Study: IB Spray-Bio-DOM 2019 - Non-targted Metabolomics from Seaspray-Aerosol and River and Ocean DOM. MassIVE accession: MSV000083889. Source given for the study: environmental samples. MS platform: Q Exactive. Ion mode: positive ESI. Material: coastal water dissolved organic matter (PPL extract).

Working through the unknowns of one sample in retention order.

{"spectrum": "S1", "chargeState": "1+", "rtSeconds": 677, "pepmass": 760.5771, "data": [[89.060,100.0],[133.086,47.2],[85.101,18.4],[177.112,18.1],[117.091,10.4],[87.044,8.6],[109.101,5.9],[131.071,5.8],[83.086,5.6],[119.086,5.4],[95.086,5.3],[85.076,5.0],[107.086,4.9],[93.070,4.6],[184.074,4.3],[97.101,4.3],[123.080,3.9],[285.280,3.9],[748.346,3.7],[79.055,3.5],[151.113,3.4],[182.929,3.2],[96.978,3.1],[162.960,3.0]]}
Tentatively CCCCCCCCCCCCCCOCCOCCOCCOCCOCCOCCOCCOCCOCCOCCOCCOCCO or a related isomer (C38H78O13, [M+NH4]+). Likely class: Organooxygen compounds. Estimated probability 0.61.
Fragment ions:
  177.112 C8H17O4+
  133.086 C6H13O3+
  131.071 C6H11O3+
  119.086 C9H11+
  117.091 C6H13O2+
  109.101 C8H13+
  107.086 C8H11+
  97.101 C7H13+
  95.086 C7H11+
  93.070 C7H9+
  89.060 C4H9O2+
  87.044 C4H7O2+
  85.101 C6H13+
  83.086 C6H11+
Possible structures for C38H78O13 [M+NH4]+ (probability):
  61% CCCCCCCCCCCCCCOCCOCCOCCOCCOCCOCCOCCOCCOCCOCCOCCOCCO
  39% none of these

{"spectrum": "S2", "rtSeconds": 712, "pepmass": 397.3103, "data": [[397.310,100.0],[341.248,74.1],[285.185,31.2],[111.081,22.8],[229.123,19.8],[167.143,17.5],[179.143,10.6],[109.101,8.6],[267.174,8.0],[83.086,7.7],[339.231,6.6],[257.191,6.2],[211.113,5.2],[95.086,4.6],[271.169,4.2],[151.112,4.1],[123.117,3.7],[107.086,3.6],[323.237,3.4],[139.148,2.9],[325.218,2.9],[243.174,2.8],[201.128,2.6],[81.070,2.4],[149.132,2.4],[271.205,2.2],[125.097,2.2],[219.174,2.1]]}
Tentative composition C27H41O2+. Estimated probability 0.85.
Fragment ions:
  397.310 precursor
  341.248 C23H33O2+
  323.237 C23H31O+
  285.185 C19H25O2+
  271.169 C18H23O2+
  267.174 C19H23O+
  229.123 C15H17O2+
  179.143 C12H19O+
  167.143 C11H19O+
  151.112 C10H15O+
  123.117 C9H15+
  111.081 C7H11O+
  109.101 C8H13+
  107.086 C8H11+
  95.086 C7H11+
  83.086 C6H11+

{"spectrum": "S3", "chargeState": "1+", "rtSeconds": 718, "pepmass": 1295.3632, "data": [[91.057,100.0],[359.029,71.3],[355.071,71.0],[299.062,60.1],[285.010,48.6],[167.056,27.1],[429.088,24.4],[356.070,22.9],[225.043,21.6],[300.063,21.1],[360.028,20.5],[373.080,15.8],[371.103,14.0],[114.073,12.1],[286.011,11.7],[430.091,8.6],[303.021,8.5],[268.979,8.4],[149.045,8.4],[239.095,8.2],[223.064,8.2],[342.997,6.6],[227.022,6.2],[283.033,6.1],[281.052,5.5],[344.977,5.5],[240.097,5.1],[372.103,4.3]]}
Reads as siloxane background ion. Estimated probability 0.95.

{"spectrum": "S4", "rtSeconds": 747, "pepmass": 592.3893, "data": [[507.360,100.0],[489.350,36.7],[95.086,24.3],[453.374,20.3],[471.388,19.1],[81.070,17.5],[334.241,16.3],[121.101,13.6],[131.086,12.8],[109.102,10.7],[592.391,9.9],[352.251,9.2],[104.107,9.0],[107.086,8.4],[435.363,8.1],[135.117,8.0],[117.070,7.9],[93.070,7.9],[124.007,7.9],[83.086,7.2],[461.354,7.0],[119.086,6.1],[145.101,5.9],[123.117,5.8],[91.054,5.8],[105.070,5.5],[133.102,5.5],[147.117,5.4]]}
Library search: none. Formula: undetermined. Small ions: 147.117 C11H15+, 145.101 C11H13+, 135.117 C10H15+, 133.102 C10H13+, 131.086 C10H11+, 123.117 C9H15+, 121.101 C9H13+, 119.086 C9H11+, 117.070 C9H9+, 109.102 C8H13+, 107.086 C8H11+, 105.070 C8H9+, 104.107 C5H14NO+, 95.086 C7H11+, 93.070 C7H9+, 91.054 C7H7+, 83.086 C6H11+, 81.070 C6H9+.

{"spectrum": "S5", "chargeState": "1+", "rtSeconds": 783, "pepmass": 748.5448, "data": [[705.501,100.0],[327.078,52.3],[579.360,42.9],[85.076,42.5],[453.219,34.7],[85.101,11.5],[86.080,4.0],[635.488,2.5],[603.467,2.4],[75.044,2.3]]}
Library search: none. Formula: undetermined. Small ions: 85.101 C6H13+, 85.076 C4H9N2+.

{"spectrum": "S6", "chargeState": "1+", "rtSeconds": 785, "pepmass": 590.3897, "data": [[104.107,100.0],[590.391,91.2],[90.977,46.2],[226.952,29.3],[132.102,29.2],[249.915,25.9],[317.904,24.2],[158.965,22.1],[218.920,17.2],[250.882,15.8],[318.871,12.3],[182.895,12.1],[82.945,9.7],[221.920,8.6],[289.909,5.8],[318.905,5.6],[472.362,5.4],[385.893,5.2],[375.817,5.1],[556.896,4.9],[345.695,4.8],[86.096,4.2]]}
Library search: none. Formula: undetermined. Small ions: 132.102 C6H14NO2+, 104.107 C5H14NO+.
